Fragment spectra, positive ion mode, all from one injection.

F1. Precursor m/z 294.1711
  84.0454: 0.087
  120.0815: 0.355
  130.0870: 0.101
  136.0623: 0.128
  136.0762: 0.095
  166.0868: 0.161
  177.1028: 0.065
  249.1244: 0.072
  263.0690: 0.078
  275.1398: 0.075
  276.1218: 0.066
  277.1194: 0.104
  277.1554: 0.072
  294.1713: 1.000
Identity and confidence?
Ion formula probably C16H24NO4+. A better scan would help confirm this. tR 3.6 min.

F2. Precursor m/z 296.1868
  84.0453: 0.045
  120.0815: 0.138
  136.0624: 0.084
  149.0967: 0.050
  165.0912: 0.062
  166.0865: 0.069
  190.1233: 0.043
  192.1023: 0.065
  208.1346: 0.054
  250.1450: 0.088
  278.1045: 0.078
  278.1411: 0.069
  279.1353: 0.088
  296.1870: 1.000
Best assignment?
Neutral losses: C2H6O to 250.1450. Fragment formulas: 250.1450 C14H20NO3+, 192.1023 C11H14NO2+, 166.0865 C9H12NO2+, 120.0815 C8H10N+. Ion C16H26NO4+, likely [M+H]+ of C16H25NO4; structure open. tR 3.6 min.

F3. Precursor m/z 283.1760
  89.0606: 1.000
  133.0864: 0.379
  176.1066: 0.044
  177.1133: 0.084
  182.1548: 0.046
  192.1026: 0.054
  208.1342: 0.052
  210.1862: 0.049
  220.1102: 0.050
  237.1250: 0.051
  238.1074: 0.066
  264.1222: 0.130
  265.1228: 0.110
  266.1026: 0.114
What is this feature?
Small ions: 89.0606 C4H9O2+. Commonly read as 89.0606 (polyethylene glycol unit), though other structures fit. Candidate ion formulas, none certain: C12H27O7+ (40% of fragment height). tR 3.4 min.

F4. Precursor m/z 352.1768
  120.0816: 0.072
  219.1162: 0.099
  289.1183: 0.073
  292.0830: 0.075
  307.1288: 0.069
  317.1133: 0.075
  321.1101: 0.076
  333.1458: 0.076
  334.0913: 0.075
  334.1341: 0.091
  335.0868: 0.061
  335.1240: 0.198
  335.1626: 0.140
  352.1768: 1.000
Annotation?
Ion formula probably C18H26NO6+. The call may need more than this one scan. tR 3.4 min.

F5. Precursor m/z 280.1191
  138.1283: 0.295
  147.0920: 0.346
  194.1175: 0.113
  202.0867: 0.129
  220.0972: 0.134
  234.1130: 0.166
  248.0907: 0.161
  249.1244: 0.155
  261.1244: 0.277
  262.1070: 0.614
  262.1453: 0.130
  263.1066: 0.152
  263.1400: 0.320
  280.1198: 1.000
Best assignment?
Neutral losses: CH2O2 to 234.1130, C2H4O2 to 220.0972, C3H2O3 to 194.1175. Fragments: 262.1070 C14H16NO4+, 234.1130 C13H16NO3+, 220.0972 C12H14NO3+, 202.0867 C12H12NO2+, 194.1175 C11H16NO2+. Ion C14H18NO5+, likely [M+H]+ of C14H17NO5; structure open. tR 3.6 min.

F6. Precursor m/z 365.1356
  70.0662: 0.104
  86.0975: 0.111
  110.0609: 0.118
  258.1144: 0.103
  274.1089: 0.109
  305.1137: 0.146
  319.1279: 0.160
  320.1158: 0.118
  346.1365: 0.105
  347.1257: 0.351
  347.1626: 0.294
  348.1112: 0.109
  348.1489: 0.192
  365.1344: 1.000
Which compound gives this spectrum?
Neutral losses: NH3 to 348.1112, H2O to 347.1257, CH3NO to 320.1158, C2H4O2 to 305.1137. Ion formula probably C17H21N2O7+. tR 3.5 min.

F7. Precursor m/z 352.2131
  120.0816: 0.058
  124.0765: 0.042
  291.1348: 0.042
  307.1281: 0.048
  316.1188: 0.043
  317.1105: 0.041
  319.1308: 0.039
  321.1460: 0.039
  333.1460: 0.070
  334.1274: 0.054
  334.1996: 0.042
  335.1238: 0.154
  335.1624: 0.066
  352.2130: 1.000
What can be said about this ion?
Ion formula probably C19H30NO5+. Another ion of the same compound would help confirm this. tR 3.5 min.

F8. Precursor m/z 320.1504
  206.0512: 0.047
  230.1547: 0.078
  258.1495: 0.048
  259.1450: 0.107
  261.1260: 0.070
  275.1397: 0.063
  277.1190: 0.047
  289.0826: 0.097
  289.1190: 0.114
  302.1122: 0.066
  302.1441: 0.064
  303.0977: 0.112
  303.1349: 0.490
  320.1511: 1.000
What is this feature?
Assigned ions: 258.1495 C16H20NO2+, 230.1547 C15H20NO+. Ion formula probably C17H22NO5+. tR 3.5 min.

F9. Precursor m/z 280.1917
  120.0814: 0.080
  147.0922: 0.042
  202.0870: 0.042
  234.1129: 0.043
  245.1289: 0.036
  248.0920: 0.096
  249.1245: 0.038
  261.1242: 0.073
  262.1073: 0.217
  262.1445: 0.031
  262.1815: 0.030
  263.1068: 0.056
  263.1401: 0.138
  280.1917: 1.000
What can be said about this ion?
Neutral losses: H2O to 262.1815. Small ions: 120.0814 C8H10N+. Commonly read as 120.0814 (phenylalanine immonium), though other structures fit. tR 3.4 min.

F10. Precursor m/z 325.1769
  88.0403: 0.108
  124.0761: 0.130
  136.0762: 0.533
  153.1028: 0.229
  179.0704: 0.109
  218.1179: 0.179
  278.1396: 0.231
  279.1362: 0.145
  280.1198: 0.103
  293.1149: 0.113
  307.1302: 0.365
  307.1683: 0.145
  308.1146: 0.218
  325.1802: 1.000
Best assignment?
Neutral losses: H2O to 307.1683, C2H7N to 280.1198, C2H6O to 279.1362. Small ions: 88.0403 C3H6NO2+. tR 3.4 min.

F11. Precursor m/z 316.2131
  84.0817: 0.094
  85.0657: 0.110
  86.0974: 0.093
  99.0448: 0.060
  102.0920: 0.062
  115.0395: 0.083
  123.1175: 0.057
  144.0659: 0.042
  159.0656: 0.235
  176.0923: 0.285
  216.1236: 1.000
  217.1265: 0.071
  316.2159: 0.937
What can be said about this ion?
Candidate ion formulas, none certain: C16H30NO5+ (92% of fragment height). If right, neutral C16H29NO5, [M+H]+. Under C16H30NO5+: main product ions: 216.1236 C10H18NO4+, 176.0923 C7H14NO4+, 159.0656 C7H11O4+, 85.0657 C5H9O+. tR 3.4 min.

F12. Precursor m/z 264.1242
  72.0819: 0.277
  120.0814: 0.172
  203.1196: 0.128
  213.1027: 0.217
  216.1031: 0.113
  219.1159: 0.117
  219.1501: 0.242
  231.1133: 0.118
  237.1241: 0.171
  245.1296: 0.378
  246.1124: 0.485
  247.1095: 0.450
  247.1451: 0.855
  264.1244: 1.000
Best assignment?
Fragment formulas: 246.1124 C14H16NO3+, 72.0819 C4H10N+. Ion C14H18NO4+, likely [M+H]+ of C14H17NO4; structure open. tR 3.4 min.

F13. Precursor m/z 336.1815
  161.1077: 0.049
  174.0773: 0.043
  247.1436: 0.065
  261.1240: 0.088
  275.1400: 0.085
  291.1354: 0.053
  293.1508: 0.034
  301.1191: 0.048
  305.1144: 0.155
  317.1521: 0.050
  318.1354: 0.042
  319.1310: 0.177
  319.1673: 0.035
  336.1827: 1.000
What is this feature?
Likely metal adduct ion. tR 3.5 min.

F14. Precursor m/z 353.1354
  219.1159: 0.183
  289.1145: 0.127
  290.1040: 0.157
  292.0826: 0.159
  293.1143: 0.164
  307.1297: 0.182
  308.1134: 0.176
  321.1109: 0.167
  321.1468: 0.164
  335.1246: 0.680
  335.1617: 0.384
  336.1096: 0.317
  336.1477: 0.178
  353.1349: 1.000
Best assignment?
Neutral losses: NH3 to 336.1096, H2O to 335.1246, CH3NO to 308.1134, CH2O2 to 307.1297. Ion formula probably C16H21N2O7+. tR 3.5 min.

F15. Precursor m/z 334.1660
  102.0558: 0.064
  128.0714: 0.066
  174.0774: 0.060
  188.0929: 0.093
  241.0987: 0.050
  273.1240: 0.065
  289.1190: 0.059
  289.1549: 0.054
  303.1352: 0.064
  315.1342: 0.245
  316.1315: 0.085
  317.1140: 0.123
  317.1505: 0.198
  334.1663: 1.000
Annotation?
Small ions: 102.0558 C4H8NO2+. tR 3.4 min.

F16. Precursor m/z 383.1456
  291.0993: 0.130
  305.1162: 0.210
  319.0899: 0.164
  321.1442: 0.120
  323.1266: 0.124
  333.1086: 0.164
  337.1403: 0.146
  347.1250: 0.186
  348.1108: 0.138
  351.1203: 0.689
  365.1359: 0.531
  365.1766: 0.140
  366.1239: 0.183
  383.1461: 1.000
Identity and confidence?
Neutral losses: H2O to 365.1359, CH4O to 351.1203, 2 H2O to 347.1250, CH2O2 to 337.1403. Ion formula probably C17H23N2O8+. A better scan would help confirm this. tR 3.4 min.

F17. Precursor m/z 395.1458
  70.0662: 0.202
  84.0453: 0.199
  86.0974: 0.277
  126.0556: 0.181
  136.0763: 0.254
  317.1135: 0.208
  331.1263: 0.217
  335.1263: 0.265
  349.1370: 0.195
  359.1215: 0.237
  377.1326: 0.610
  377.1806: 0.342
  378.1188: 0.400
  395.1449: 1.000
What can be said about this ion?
Neutral losses: NH3 to 378.1188, C2H4O2 to 335.1263. Fragments: 378.1188 C18H20NO8+, 335.1263 C16H19N2O6+, 86.0974 C5H12N+. Ion formula probably C18H23N2O8+. tR 3.5 min.

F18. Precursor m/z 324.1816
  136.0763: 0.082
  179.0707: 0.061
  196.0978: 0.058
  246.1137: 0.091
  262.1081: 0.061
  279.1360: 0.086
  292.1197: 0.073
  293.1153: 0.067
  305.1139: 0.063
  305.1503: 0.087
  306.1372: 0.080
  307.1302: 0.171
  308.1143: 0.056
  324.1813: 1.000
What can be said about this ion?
Unknown. tR 3.5 min.

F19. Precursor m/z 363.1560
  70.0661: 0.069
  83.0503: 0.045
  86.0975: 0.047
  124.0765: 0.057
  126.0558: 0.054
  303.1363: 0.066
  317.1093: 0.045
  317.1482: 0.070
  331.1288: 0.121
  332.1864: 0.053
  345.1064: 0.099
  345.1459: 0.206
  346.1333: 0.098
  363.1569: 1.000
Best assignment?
Neutral losses: H2O to 345.1459, CH4O to 331.1288, C2H4O2 to 303.1363. Peaks explained: 345.1459 C18H21N2O5+, 331.1288 C17H19N2O5+, 303.1363 C16H19N2O4+, 70.0661 C4H8N+. Ion formula probably C18H23N2O6+. tR 3.5 min.

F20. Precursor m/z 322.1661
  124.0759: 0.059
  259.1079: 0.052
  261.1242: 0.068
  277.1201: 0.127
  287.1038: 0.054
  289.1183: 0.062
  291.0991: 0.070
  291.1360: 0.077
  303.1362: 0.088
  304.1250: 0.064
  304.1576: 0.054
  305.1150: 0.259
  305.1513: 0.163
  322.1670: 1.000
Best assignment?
Not annotated. tR 3.4 min.

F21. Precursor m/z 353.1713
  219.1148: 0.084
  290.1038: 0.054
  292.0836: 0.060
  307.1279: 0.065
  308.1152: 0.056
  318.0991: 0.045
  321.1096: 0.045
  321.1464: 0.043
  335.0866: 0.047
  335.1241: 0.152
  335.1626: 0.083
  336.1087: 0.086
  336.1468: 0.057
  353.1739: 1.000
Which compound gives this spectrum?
Neutral losses: NH3 to 336.1468, H2O to 335.1626, CH4O to 321.1464, C2H7N to 308.1152. Composition C17H25N2O6+; not identified further. Another ion of the same compound would help confirm this. tR 3.4 min.

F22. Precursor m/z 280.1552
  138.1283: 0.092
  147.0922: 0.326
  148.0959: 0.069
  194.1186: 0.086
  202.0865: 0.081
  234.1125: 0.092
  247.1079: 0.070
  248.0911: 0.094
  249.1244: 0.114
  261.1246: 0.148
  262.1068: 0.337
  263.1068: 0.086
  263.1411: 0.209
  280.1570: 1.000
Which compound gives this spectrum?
Neutral losses: C2H6O to 234.1125. Ion formula probably C15H22NO4+. tR 3.5 min.

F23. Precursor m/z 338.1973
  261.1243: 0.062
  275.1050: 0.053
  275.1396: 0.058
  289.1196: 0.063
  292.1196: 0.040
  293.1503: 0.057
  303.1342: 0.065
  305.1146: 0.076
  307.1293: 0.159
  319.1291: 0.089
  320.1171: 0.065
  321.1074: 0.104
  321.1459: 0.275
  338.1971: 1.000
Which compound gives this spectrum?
Composition C18H28NO5+; not identified further. A better scan would help confirm this. tR 3.5 min.

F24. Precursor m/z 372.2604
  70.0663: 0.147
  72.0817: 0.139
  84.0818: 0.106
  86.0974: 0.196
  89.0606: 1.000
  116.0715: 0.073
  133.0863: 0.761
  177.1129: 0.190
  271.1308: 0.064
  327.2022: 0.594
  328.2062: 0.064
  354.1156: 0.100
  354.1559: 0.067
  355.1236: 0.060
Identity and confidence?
Neutral losses: C2H7N to 327.2022. Ion C16H38NO8+, likely [M+NH4]+ of C16H34O8; structure open. Class: Organooxygen compounds. A better scan would help confirm this. tR 3.5 min.
Chance of each structure for C16H34O8 [M+NH4]+: CCOCCOCCOCCOCCOCCOCCOCCO: 0.30 | CCC(O)COCCOCCOCCOCCOCCOCCO: 0.04 | none of these: 0.66

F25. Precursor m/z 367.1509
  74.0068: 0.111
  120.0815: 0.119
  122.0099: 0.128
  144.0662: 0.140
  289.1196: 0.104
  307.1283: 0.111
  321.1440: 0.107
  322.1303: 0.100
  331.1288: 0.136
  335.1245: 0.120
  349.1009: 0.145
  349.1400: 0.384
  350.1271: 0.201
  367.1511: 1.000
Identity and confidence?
Neutral losses: H2O to 349.1400, CH4O to 335.1245, 2 H2O to 331.1288, C2H4O2 to 307.1283. Main product ions: 350.1271 C17H20NO7+, 349.1400 C17H21N2O6+, 144.0662 C6H10NO3+. Ion formula probably C17H23N2O7+. tR 3.4 min.

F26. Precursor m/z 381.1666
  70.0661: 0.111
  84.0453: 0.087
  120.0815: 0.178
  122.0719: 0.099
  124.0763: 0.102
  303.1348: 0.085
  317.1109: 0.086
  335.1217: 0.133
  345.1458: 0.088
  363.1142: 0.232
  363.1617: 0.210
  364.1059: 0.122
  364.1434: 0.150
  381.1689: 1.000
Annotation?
Neutral losses: 2 H2O to 345.1458. Small ions: 120.0815 C8H10N+, 84.0453 C4H6NO+, 70.0661 C4H8N+. Commonly read as 120.0815 (phenylalanine immonium), 84.0453 (glutamate or glutamine fragment), 70.0661 (proline immonium), though other structures fit. tR 3.5 min.

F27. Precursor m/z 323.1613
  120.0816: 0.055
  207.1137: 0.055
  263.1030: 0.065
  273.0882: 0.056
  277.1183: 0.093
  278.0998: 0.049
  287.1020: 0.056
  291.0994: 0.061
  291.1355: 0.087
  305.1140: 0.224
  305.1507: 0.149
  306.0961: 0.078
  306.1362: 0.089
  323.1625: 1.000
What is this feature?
Neutral losses: NH3 to 306.1362, H2O to 305.1507, CH4O to 291.1355, C2H6O to 277.1183. Ion formula probably C16H23N2O5+. A better scan would help confirm this. tR 3.5 min.

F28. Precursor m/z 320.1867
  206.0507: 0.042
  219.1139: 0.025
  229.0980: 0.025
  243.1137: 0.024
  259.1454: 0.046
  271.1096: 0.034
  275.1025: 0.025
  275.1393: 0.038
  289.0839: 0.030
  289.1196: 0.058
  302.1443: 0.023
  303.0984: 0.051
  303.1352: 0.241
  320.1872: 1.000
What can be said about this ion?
Likely metal adduct ion. tR 3.6 min.

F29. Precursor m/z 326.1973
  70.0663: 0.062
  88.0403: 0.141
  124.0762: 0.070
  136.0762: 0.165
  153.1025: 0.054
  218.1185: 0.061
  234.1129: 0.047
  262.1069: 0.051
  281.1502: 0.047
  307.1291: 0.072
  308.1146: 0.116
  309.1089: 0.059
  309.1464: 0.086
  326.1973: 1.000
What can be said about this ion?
Ion formula probably C17H28NO5+. A better scan would help confirm this. tR 3.4 min.

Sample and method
Listed for the study as a whole: Synechococcus, environmental samples
Mass spectrometer: Q Exactive
Method: Pos mode, MS2
Data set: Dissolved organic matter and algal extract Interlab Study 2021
